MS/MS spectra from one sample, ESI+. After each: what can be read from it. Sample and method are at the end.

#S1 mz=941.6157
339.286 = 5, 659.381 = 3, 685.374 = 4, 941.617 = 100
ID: A weak lead: PI 42:5, C51H89O13P, [M+H]+. This scan alone may not settle the call. (p = 0.67). RT = 11.0 min.
Assigned peaks: 659.381: C30H60O13P+; 685.374: C35H58O11P+; 941.617: precursor

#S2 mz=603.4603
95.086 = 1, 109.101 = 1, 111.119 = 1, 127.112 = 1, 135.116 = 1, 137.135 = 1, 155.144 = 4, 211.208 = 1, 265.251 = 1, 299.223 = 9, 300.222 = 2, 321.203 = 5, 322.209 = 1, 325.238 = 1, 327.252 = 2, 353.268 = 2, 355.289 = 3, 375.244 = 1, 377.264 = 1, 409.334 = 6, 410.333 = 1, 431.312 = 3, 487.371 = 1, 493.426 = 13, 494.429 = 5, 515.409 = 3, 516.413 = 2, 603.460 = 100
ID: Tentative composition C35H64NaO6+. RT = 11.8 min.
Assigned peaks: 95.086: C7H11+; 109.101: C8H13+; 111.119: C8H15+; 127.112: C8H15O+; 137.135: C10H17+; 155.144: C10H19O+; 211.208: C14H27O+; 265.251: C16H34NaO+; 327.252: C17H36NaO4+; 353.268: C19H38NaO4+; 355.289: C21H39O4+; 515.409: C31H56NaO4+ loss of C4H8O2; 603.460: precursor

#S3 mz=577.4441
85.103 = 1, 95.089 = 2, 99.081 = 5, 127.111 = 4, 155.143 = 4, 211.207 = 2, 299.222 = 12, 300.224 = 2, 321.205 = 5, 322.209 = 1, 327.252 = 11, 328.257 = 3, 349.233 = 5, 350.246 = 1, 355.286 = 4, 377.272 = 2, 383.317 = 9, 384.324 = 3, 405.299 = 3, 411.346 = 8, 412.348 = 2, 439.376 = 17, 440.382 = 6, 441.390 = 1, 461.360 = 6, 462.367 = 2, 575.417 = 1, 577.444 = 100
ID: Tentative composition C33H62NaO6+. RT = 11.7 min.
Assigned peaks: 85.103: C6H13+; 99.081: C6H11O+; 155.143: C10H19O+; 211.207: C14H27O+; 321.205: C17H30NaO4+; 327.252: C17H36NaO4+; 377.272: C21H38NaO4+; 405.299: C23H42NaO4+; 411.346: C23H48NaO4+; 439.376: C25H52NaO4+; 461.360: C27H50NaO4+; 577.444: precursor

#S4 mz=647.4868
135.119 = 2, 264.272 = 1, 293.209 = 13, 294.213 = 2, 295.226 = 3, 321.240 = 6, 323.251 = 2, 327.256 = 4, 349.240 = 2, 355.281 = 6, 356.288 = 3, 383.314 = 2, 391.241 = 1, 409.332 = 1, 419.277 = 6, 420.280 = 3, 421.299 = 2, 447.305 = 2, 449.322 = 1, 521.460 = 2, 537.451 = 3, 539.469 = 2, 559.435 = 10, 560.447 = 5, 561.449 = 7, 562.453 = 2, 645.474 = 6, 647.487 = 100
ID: Tentative composition C37H68NaO7+. RT = 11.1 min.
Assigned peaks: 135.119: C10H15+; 293.209: C16H30NaO3+; 295.226: C16H32NaO3+; 327.256: C19H35O4+; 383.314: C21H44NaO4+; 419.277: C23H40NaO5+; 421.299: C25H41O5+; 537.451: C31H62NaO5+; 561.449: C33H62NaO5+ loss of C4H6O2; 647.487: precursor

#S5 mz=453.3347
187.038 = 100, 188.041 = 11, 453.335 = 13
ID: Tentative composition C28H46NaO3+. (p = 0.58). RT = 10.6 min.
Chance of each structure for C28H46O3 [M+Na]+: Cc1c(O)cc2c(c1C=O)OC(C)(CCCC(C)CCCC(C)CCCC(C)C)CC2 (0.11); Cc1cc(O)c(C=O)c2c1OC(C)(CCCC(C)CCCC(C)CCCC(C)C)CC2 (0.10); CC(=O)c1c(O)ccc2c1OC(C)(CCCC(C)CCCC(C)CCCC(C)C)CC2 (0.06); CC(=O)c1cc2c(cc1O)OC(C)(CCCC(C)CCCC(C)CCCC(C)C)CC2 (0.04); something else (0.69)
Assigned peaks: 187.038: C9H8NaO3+; 453.335: precursor

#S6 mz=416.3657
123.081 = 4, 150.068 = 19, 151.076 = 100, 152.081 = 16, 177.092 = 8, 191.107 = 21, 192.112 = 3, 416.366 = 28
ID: Candidate ion formulas, none certain: C24H51NO2P+ 0.20. RT = 10.8 min

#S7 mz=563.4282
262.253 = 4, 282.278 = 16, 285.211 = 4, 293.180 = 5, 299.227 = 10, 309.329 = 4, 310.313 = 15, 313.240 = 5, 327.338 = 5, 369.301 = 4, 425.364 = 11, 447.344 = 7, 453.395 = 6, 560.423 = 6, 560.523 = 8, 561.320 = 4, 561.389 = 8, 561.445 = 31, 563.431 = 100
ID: Composition C32H60NaO6+; not identified further. This scan alone may not settle the call. RT = 11.4 min

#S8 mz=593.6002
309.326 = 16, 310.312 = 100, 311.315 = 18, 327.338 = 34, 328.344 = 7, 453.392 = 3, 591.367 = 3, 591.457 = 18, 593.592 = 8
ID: Likely CCCCCCCCCCCCCCCCCC(=O)NCCNC(=O)CCCCCCCCCCCCCCCCC or a close isomer (C38H76N2O2, [M+H]+). Likely class: Fatty Acyls. (p = 0.75). RT = 11.9 min.
Chance of each structure for C38H76N2O2 [M+H]+: CCCCCCCCCCCCCCCCCC(=O)NCCNC(=O)CCCCCCCCCCCCCCCCC (0.75); something else (0.25)
Assigned peaks: 309.326: C20H41N2+; 310.312: C20H40NO+; 327.338: C20H43N2O+

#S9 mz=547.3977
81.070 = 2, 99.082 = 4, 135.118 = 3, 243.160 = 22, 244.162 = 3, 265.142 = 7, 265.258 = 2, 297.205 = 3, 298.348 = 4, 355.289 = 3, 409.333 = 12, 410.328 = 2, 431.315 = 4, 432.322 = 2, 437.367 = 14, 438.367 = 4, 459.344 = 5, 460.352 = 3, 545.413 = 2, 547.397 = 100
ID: Tentative composition C31H56NaO6+. RT = 10.9 min.
Assigned peaks: 81.070: C6H9+; 99.082: C6H11O+; 135.118: C10H15+; 265.142: C13H22NaO4+; 297.205: C15H30NaO4+; 355.289: C21H39O4+; 431.315: C25H44NaO4+; 437.367: C27H49O4+; 547.397: precursor

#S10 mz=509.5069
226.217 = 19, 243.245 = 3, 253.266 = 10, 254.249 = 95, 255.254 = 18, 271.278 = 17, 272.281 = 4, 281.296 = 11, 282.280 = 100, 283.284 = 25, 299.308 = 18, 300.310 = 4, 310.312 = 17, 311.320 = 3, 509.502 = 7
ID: Tentatively N-[2-(tetradecanoylamino)ethyl]hexadecanamide, CCCCCCCCCCCCCCCC(=O)NCCNC(=O)CCCCCCCCCCCCC or a related isomer (C32H64N2O2, [M+H]+). Likely class: Fatty Acyls. (p = 0.50). RT = 11.1 min.
Chance of each structure for C32H64N2O2 [M+H]+: N-[2-(tetradecanoylamino)ethyl]hexadecanamide, CCCCCCCCCCCCCCCC(=O)NCCNC(=O)CCCCCCCCCCCCC (0.50); something else (0.50)
Assigned peaks: 226.217: C14H28NO+; 253.266: C16H33N2+; 254.249: C16H32NO+; 271.278: C16H35N2O+; 281.296: C18H37N2+; 282.280: C18H36NO+; 299.308: C18H39N2O+; 310.312: C20H40NO+; 509.502: precursor

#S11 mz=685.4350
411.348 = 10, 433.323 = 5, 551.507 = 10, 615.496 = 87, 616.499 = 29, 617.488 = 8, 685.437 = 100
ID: Reads as siloxane background ion. This scan alone may not settle the call. (p = 0.92). RT = 12.1 min

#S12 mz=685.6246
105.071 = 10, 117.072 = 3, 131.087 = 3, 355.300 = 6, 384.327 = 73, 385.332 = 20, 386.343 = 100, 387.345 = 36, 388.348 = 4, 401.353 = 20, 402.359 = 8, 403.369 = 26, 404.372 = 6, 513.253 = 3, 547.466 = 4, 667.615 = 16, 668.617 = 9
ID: Tentative composition C44H81N2O3+. (p = 0.59). RT = 11.1 min.
Chance of each structure for C44H80N2O3 [M+H]+: CCCCCCCCCCCCCCCCCC(=O)NCc1cccc(CNC(=O)CCCCCCCCCCC(O)CCCCCC)c1 (0.26); something else (0.74)
Assigned peaks: 105.071: C8H9+; 384.327: C26H42NO+; 386.343: C26H44NO+; 401.353: C26H45N2O+; 403.369: C26H47N2O+; 667.615: C44H79N2O2+ loss of H2O

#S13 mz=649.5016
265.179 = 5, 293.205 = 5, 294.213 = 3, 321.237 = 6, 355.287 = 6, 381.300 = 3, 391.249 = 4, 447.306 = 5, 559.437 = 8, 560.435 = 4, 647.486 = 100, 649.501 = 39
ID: Tentative composition C37H70NaO7+. Another ion of the same compound would help confirm this. RT = 11.2 min

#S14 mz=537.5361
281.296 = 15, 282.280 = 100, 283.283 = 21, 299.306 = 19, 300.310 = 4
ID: Tentatively N-[2-(hexadecanoylamino)ethyl]hexadecanamide, CCCCCCCCCCCCCCCC(=O)NCCNC(=O)CCCCCCCCCCCCCCC or a related isomer (C34H68N2O2, [M+H]+). Likely class: Fatty Acyls. (p = 0.68). RT = 12.0 min.
Chance of each structure for C34H68N2O2 [M+H]+: N-[2-(hexadecanoylamino)ethyl]hexadecanamide, CCCCCCCCCCCCCCCC(=O)NCCNC(=O)CCCCCCCCCCCCCCC (0.68); something else (0.32)
Assigned peaks: 281.296: C18H37N2+; 282.280: C18H36NO+; 299.306: C18H39N2O+

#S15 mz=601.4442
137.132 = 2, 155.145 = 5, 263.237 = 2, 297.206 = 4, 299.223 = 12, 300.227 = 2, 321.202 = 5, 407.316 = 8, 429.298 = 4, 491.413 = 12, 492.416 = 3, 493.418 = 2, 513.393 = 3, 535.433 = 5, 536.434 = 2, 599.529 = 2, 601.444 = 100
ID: Tentative composition C35H62NaO6+. RT = 11.4 min.
Assigned peaks: 155.145: C10H19O+; 429.298: C25H42NaO4+; 535.433: C31H60NaO5+ loss of C4H2O; 601.444: precursor

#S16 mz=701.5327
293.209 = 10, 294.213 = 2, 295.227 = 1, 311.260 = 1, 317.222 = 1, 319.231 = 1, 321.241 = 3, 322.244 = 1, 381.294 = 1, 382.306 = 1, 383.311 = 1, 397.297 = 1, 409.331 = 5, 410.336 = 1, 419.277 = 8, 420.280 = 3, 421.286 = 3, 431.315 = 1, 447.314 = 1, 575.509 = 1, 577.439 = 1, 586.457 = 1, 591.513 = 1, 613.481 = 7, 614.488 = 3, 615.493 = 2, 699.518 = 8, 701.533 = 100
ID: Tentative composition C41H74NaO7+. RT = 11.7 min.
Assigned peaks: 293.209: C16H30NaO3+; 319.231: C20H31O3+; 321.241: C18H34NaO3+; 419.277: C23H40NaO5+; 431.315: C25H44NaO4+; 591.513: C39H68NaO2+; 613.481: C37H66NaO5+ loss of C4H8O2; 701.533: precursor

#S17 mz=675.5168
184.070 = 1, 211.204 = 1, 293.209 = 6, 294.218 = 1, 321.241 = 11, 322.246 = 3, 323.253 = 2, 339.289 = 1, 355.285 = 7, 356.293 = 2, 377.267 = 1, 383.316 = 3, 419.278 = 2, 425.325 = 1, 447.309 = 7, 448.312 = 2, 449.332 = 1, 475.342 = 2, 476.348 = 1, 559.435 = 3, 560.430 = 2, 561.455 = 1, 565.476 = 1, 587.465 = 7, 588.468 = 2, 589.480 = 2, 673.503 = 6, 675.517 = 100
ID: Tentative composition C39H72NaO7+. RT = 11.6 min.
Assigned peaks: 293.209: C16H30NaO3+; 321.241: C18H34NaO3+; 339.289: C19H40NaO3+; 377.267: C21H38NaO4+; 419.278: C23H40NaO5+; 425.325: C23H46NaO5+; 447.309: C25H44NaO5+; 449.332: C27H45O5+; 475.342: C27H48NaO5+; 559.435: C33H60NaO5+; 587.465: C35H64NaO5+ loss of C4H8O2; 589.480: C35H66NaO5+ loss of C4H6O2; 675.517: precursor

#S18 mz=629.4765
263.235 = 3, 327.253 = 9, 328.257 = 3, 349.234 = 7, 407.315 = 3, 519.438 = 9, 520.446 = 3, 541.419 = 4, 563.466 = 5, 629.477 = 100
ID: Tentative composition C37H66NaO6+. RT = 11.9 min.
Assigned peaks: 263.235: C16H32NaO+; 407.315: C23H44NaO4+; 519.438: C31H60NaO4+; 563.466: C33H64NaO5+ loss of C4H2O; 629.477: precursor

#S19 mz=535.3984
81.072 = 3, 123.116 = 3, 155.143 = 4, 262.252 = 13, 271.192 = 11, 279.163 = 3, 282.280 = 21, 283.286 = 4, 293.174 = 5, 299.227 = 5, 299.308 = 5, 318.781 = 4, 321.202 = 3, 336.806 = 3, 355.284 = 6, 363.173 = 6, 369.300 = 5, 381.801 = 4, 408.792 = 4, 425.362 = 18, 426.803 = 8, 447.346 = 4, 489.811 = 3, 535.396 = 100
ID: Composition C30H56NaO6+; not identified further. This scan alone may not settle the call. RT = 11.0 min

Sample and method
Source given for the study: food metagenome
MS platform: maXis
Method: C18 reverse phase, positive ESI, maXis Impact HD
Extract: ethanol-water
Material: food
Title: GFOP - Food - Plate1-26;28
Keywords: Food, Global FoodOmics, GFOP, Beverage
